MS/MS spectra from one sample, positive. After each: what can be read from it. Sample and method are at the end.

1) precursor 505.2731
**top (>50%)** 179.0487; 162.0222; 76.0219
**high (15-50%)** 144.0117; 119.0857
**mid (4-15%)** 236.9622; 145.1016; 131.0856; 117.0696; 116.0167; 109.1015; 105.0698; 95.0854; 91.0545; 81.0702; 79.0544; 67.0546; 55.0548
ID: Best ion formula, uncertain: C27H41N2O5S+. (p = 0.64). tR 5.6 min.
Peak formulas, by exact mass: 55.0548 C4H7+ | 67.0546 C5H7+ | 76.0219 C2H6NS+ | 79.0544 C6H7+ | 81.0702 C6H9+ | 91.0545 C7H7+ | 95.0854 C7H11+ | 105.0698 C8H9+ | 109.1015 C8H13+ | 116.0167 C4H6NOS+ | 117.0696 C9H9+ | 119.0857 C9H11+ | 131.0856 C10H11+ | 144.0117 C5H6NO2S+ | 145.1016 C11H13+ | 162.0222 C5H8NO3S+

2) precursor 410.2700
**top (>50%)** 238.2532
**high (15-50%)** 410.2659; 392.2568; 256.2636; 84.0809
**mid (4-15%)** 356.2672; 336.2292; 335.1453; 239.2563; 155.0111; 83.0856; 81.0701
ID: Formula candidates: C26H36NO3+, score 0.84. If C26H36NO3+: peaks explained: 84.0809 C5H10N+, 83.0856 C6H11+, 81.0701 C6H9+. tR 5.8 min.

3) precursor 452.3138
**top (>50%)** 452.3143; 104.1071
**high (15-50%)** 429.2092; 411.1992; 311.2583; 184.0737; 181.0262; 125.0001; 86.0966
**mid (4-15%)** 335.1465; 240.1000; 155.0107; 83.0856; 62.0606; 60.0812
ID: Ion C22H47NO6P+, likely [M+H]+ of C22H46NO6P; structure open. Likely class: Glycerophospholipids. (p = 0.95). tR 5.8 min.
Peak formulas, by exact mass: 60.0812 C3H10N+ | 62.0606 C2H8NO+ | 83.0856 C6H11+ | 86.0966 C5H12N+ | 104.1071 C5H14NO+ | 125.0001 C2H6O4P+ | 155.0107 C3H8O5P+ | 181.0262 C5H10O5P+ | 184.0737 C5H15NO4P+ | 240.1000 C8H19NO5P+ | 311.2583 C19H35O3+ | 452.3143 precursor

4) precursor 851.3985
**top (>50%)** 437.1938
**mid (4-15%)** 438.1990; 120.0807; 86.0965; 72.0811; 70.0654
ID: Small ions: 86.0965 C5H12N+, 72.0811 C4H10N+, 70.0654 C4H8N+. tR 5.5 min.

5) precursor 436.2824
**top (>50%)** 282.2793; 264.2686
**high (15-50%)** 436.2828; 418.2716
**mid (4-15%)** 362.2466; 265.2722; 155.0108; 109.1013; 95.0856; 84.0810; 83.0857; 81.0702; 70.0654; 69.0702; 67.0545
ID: Probably LPE O-16:2, C21H42NO6P, as [M+H]+. (p = 0.75). tR 5.9 min.
Peak formulas, by exact mass: 67.0545 C5H7+ | 69.0702 C5H9+ | 70.0654 C4H8N+ | 81.0702 C6H9+ | 83.0857 C6H11+ | 84.0810 C5H10N+ | 95.0856 C7H11+ | 109.1013 C8H13+ | 155.0108 C3H8O5P+ | 264.2686 C18H34N+ | 282.2793 C18H36NO+ | 362.2466 C18H37NO4P+ | 418.2716 C21H41NO5P+ | 436.2828 precursor

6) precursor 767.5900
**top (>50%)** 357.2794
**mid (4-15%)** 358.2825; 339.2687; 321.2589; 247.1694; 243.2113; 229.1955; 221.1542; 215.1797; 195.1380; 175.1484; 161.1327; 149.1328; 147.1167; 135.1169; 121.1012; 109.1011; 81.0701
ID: Small ions: 161.1327 C12H17+, 149.1328 C11H17+, 147.1167 C11H15+, 135.1169 C10H15+, 121.1012 C9H13+, 109.1011 C8H13+, 81.0701 C6H9+. tR 5.7 min.

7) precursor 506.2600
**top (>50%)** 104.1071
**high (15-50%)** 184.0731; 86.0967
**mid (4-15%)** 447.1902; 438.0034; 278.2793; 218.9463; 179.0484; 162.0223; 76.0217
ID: Small ions: 104.1071 C5H14NO+, 86.0967 C5H12N+. Commonly read as 104.1071 (choline), though other structures fit. tR 5.6 min.

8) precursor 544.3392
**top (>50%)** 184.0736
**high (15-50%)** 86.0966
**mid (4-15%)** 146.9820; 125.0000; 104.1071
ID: Tentatively the lipid LPC 20:4 (C28H50NO7P, [M+H]+). (p = 0.61). tR 5.9 min.
Peak formulas, by exact mass: 86.0966 C5H12N+ | 104.1071 C5H14NO+ | 125.0000 C2H6O4P+ | 184.0736 C5H15NO4P+

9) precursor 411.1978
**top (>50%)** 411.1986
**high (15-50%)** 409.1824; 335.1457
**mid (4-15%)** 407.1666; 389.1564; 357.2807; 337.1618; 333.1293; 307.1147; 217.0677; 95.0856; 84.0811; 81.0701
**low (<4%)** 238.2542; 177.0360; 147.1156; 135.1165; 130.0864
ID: Small ions: 135.1165 C10H15+, 130.0864 C6H12NO2+, 95.0856 C7H11+, 84.0811 C5H10N+, 81.0701 C6H9+. Commonly read as 84.0811 (lysine or pipecolate immonium), though other structures fit. tR 5.7 min.

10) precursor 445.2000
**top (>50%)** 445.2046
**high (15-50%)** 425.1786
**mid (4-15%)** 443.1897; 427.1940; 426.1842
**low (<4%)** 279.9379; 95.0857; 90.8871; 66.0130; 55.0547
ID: Small ions: 95.0857 C7H11+, 55.0547 C4H7+. tR 5.8 min.

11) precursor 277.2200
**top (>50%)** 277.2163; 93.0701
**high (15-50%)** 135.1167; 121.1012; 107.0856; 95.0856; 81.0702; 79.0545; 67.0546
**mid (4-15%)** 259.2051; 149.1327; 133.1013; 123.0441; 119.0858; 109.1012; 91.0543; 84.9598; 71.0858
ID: Small ions: 71.0858 C5H11+, 67.0546 C5H7+. tR 5.5 min.

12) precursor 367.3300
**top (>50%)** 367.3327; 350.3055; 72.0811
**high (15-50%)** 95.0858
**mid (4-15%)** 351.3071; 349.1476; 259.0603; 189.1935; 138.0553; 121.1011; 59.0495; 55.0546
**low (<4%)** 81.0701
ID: Tentatively the lipid FA 18:2;O amide of putrescine (C22H42N2O2, [M+H]+). (p = 0.69). tR 5.6 min.
Peak formulas, by exact mass: 55.0546 C4H7+ | 59.0495 C3H7O+ | 72.0811 C4H10N+ | 81.0701 C6H9+ | 95.0858 C7H11+ | 121.1011 C9H13+ | 138.0553 C7H8NO2+ | 350.3055 C22H40NO2+ | 367.3327 precursor

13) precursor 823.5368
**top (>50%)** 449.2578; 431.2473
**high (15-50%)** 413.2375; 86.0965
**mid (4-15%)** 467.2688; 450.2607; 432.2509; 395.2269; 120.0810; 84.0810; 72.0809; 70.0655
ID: Small ions: 120.0810 C8H10N+, 86.0965 C5H12N+, 84.0810 C5H10N+, 72.0809 C4H10N+, 70.0655 C4H8N+. Commonly read as 86.0965 (leucine or isoleucine immonium), though other structures fit. tR 5.7 min.

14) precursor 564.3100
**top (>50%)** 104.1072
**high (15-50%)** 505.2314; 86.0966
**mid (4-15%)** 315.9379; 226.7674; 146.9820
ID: Small ions: 104.1072 C5H14NO+, 86.0966 C5H12N+. Commonly read as 104.1072 (choline), 86.0966 (leucine or isoleucine immonium), though other structures fit. tR 5.8 min.

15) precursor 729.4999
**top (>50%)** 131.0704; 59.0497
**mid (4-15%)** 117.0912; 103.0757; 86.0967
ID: Small ions: 131.0704 C6H11O3+, 117.0912 C6H13O2+, 103.0757 C5H11O2+, 86.0967 C5H12N+, 59.0497 C3H7O+. tR 5.8 min.

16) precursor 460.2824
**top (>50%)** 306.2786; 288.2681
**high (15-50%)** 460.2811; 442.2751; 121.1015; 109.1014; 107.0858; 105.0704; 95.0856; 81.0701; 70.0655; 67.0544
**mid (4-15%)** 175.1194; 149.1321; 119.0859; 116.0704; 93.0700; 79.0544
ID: Probably LPE O-18:4, C23H42NO6P, as [M+H]+. (p = 0.81). tR 5.8 min.
Peak formulas, by exact mass: 67.0544 C5H7+ | 70.0655 C4H8N+ | 79.0544 C6H7+ | 81.0701 C6H9+ | 93.0700 C7H9+ | 95.0856 C7H11+ | 105.0704 C8H9+ | 107.0858 C8H11+ | 109.1014 C8H13+ | 116.0704 C5H10NO2+ | 119.0859 C9H11+ | 121.1015 C9H13+ | 149.1321 C11H17+ | 288.2681 C20H34N+ | 306.2786 C20H36NO+ | 460.2811 precursor

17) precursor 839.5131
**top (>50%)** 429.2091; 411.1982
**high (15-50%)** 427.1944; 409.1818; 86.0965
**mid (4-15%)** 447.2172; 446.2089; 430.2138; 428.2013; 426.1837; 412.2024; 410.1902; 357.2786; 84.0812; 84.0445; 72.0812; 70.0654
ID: Small ions: 86.0965 C5H12N+, 72.0812 C4H10N+, 70.0654 C4H8N+. Commonly read as 86.0965 (leucine or isoleucine immonium), though other structures fit. tR 5.7 min.

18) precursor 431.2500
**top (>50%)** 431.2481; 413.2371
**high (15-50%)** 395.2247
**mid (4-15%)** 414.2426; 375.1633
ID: Best ion formula, uncertain: C28H32FN2O+. This scan alone may not settle the call. tR 5.8 min.

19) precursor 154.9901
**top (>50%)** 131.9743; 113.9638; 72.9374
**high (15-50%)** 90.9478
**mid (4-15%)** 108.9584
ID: Reads as inorganic or metal-containing ion. (p = 0.80). tR 5.5 min.

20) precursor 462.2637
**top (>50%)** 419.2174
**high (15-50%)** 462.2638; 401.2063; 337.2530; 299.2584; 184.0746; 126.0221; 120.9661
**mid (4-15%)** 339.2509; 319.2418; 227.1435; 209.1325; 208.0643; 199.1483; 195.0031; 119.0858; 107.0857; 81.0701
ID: Small ions: 107.0857 C8H11+, 81.0701 C6H9+. tR 5.8 min.

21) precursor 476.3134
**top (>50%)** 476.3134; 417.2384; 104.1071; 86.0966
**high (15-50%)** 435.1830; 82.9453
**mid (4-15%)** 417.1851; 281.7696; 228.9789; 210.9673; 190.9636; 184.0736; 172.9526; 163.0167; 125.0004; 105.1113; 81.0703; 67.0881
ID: Tentatively the lipid LPC O-14:0 (C22H48NO6P, [M+Na]+). This scan alone may not settle the call. (p = 0.58). tR 5.8 min.
Peak formulas, by exact mass: 81.0703 C6H9+ | 86.0966 C5H12N+ | 104.1071 C5H14NO+ | 417.2384 C19H39NaO6P+ | 476.3134 precursor

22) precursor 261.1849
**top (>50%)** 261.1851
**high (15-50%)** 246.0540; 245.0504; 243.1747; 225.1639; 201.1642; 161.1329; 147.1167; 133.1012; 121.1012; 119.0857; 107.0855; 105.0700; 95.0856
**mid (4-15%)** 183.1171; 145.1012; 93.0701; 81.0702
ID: Composition C17H25O2+; not identified further. (p = 1.00). tR 5.7 min.
Peak formulas, by exact mass: 81.0702 C6H9+ | 93.0701 C7H9+ | 95.0856 C7H11+ | 105.0700 C8H9+ | 107.0855 C8H11+ | 119.0857 C9H11+ | 121.1012 C9H13+ | 133.1012 C10H13+ | 145.1012 C11H13+ | 147.1167 C11H15+ | 161.1329 C12H17+ | 183.1171 C14H15+ | 201.1642 C15H21+ | 225.1639 C17H21+ | 243.1747 C17H23O+ | 261.1851 precursor

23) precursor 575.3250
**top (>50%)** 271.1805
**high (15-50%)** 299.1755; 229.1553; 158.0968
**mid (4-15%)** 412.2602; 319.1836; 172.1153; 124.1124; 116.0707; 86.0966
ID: Small ions: 158.0968 C11H12N+, 124.1124 C8H14N+, 116.0707 C5H10NO2+, 86.0966 C5H12N+. tR 5.5 min.

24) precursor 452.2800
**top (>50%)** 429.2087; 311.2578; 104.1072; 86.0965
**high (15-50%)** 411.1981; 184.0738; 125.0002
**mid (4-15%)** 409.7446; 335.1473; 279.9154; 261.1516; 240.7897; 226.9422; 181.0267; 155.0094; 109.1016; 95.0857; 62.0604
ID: Small ions: 109.1016 C8H13+, 104.1072 C5H14NO+, 95.0857 C7H11+, 86.0965 C5H12N+, 62.0604 C2H8NO+. Commonly read as 104.1072 (choline), though other structures fit. tR 5.9 min.

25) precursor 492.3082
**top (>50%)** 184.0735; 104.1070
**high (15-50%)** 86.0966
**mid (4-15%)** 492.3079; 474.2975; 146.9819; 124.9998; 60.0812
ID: Tentatively the lipid LPC 16:2 (C24H46NO7P, [M+H]+). (p = 0.67). tR 5.5 min.
Peak formulas, by exact mass: 60.0812 C3H10N+ | 86.0966 C5H12N+ | 104.1070 C5H14NO+ | 124.9998 C2H6O4P+ | 184.0735 C5H15NO4P+ | 474.2975 C24H45NO6P+ | 492.3079 precursor

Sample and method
Organism: Mus musculus
Mass spectrometer: Q Exactive
This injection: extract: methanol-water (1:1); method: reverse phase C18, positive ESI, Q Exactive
Title: ABX 3D Mouse Plates 1-16
Keywords: 3DMouse
Repository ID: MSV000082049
